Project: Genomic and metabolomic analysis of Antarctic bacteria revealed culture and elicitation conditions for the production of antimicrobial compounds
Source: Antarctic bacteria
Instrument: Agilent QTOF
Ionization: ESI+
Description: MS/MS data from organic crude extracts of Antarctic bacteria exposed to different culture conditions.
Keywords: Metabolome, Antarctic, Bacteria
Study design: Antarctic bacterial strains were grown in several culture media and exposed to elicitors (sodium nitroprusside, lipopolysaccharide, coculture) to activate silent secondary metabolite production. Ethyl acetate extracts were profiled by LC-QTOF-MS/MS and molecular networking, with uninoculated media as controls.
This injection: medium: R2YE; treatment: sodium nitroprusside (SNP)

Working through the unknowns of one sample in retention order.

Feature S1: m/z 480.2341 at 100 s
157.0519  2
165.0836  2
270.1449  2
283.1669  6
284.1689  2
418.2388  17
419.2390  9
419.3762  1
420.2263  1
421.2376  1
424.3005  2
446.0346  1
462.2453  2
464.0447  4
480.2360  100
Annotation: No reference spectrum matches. Ranked ion formulas (unconfirmed): C21H39NO9P+ (72% of fragment height).

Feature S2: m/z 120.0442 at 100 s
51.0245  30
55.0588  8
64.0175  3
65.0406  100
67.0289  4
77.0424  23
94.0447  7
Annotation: Ion formula C7H6NO+; adduct and structure open. Some main peaks are unassigned, so the spectrum may be mixed.

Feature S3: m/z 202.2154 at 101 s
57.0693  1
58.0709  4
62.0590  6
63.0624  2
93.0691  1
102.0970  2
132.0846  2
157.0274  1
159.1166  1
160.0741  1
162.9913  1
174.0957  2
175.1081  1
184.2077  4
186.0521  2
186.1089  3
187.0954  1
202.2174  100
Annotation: Main product ions: 62.0590 C2H8NO+, 57.0693 C4H9+. Tentative composition C12H28NO+.

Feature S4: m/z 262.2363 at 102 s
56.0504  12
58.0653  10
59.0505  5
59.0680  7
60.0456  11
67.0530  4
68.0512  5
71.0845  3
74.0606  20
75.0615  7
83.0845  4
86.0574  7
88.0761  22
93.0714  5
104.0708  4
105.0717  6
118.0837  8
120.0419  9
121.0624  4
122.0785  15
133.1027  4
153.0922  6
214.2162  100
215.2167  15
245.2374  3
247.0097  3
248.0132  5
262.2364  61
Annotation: Likely formula C14H31NO3 ([M+H]+, ion C14H32NO3+). A better scan would help confirm this. Confidence 0.75.

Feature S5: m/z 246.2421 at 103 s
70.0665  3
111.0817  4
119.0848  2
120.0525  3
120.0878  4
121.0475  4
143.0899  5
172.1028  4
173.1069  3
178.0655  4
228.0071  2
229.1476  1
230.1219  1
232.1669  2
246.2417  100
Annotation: Tentative composition C14H32NO2+. A better scan would help confirm this.

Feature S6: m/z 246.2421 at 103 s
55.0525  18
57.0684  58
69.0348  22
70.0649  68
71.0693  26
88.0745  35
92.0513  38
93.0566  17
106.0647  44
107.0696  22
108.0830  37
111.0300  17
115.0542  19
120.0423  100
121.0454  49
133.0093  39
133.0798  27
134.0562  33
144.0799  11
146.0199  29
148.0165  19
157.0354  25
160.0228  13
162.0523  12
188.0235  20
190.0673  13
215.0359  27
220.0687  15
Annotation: Peaks explained: 88.0745 C4H10NO+, 70.0649 C4H8N+, 69.0348 C4H5O+, 57.0684 C4H9+, 55.0525 C4H7+. Tentative composition C14H32NO2+. Some main peaks are unassigned, so the spectrum may be mixed.

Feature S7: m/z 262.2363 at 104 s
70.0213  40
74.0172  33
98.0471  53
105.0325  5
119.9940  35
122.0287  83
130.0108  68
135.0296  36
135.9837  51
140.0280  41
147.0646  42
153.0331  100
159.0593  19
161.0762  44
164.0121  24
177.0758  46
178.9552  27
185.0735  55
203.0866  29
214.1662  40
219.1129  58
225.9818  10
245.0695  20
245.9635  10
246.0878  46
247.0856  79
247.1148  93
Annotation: Tentative composition C14H32NO3+. A better scan would help confirm this. Some main peaks are unassigned, so the spectrum may be mixed.

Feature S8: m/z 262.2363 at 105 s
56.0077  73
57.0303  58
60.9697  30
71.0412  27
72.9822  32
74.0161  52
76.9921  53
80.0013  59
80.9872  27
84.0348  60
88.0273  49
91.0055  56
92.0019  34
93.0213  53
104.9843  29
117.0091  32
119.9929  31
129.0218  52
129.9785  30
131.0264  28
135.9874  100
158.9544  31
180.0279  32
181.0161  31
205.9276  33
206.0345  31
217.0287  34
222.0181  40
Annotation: Tentative composition C14H32NO3+. A better scan would help confirm this. Some main peaks are unassigned, so the spectrum may be mixed.

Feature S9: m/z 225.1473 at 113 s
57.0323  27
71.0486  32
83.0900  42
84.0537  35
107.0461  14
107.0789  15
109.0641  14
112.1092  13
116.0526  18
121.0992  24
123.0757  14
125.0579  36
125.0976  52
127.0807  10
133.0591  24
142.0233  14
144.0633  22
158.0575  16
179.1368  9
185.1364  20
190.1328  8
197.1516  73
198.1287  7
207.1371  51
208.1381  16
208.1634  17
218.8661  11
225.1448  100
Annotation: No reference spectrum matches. No formula scored well. Neutral losses: H2O to 207.1371, CO to 197.1516. By mass alone: 57.0323 C3H5O+.

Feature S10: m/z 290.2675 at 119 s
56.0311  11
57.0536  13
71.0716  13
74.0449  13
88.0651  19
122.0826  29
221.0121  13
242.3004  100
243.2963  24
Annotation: Ion formula C16H36NO3+; adduct and structure open. A better scan would help confirm this. Some main peaks are unassigned, so the spectrum may be mixed.

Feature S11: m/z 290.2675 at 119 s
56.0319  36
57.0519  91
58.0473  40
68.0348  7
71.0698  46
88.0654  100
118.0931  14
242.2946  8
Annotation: Ion formula C16H36NO3+; adduct and structure open. A better scan would help confirm this. Some main peaks are unassigned, so the spectrum may be mixed.

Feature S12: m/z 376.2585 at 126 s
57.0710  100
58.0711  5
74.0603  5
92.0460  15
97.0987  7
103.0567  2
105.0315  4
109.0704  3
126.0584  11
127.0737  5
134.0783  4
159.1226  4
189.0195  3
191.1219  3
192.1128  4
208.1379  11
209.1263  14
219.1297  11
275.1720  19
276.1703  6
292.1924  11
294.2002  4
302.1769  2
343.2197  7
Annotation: Tentatively CC(C)(C)C(=O)Nc1cc(NC(=O)C(C)(C)C)cc(NC(=O)C(C)(C)C)c1 (C21H33N3O3, [M+H]+). A better scan would help confirm this. Confidence 0.60.
Structure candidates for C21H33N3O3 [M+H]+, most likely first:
- CC(C)(C)C(=O)Nc1cc(NC(=O)C(C)(C)C)cc(NC(=O)C(C)(C)C)c1, p=0.60
- not listed, p=0.40

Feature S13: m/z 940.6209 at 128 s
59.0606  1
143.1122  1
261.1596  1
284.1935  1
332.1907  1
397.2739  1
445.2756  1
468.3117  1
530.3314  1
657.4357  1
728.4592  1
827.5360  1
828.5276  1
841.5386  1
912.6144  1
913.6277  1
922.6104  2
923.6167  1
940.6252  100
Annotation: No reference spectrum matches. No formula scored well. Neutral losses: H2O to 922.6104. By mass alone: 59.0606 C2H7N2+.

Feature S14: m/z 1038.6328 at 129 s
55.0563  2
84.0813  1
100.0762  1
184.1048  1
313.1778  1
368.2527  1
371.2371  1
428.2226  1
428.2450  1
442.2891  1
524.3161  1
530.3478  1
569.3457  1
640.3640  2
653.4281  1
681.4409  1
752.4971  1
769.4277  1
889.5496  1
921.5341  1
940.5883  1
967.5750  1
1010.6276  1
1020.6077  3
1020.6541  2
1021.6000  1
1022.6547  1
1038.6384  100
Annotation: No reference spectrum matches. No formula scored well. Neutral losses: NH3 to 1021.6000. By mass alone: 84.0813 C5H10N+. Commonly read as 84.0813 (lysine or pipecolate immonium), though other structures fit.

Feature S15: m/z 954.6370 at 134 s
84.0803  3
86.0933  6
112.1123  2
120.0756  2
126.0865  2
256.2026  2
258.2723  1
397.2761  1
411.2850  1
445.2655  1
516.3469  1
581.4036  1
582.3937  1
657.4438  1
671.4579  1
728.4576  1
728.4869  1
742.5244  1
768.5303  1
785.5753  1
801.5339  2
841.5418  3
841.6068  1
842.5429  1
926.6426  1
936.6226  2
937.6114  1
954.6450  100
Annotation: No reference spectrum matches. No formula scored well. Neutral losses: NH3 to 937.6114, H2O to 936.6226, CO to 926.6426. By mass alone: 112.1123 C7H14N+, 84.0803 C5H10N+. Commonly read as 84.0803 (lysine or pipecolate immonium), though other structures fit.
